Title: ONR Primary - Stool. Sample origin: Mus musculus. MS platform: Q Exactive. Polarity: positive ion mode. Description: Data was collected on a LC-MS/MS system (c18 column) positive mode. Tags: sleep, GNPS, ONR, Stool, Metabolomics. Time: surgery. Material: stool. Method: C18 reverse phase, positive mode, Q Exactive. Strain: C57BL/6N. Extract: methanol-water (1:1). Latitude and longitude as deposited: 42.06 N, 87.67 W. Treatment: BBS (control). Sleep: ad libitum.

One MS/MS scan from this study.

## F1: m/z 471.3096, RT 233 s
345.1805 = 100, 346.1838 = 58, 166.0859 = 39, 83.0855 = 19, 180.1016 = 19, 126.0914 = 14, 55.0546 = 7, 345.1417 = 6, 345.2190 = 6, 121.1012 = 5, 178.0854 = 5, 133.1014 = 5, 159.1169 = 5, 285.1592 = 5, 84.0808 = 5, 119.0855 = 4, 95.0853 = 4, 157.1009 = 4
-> Tentative composition C29H43O5+. A better scan would help confirm this. Much of the strong signal is not assigned to this ion.
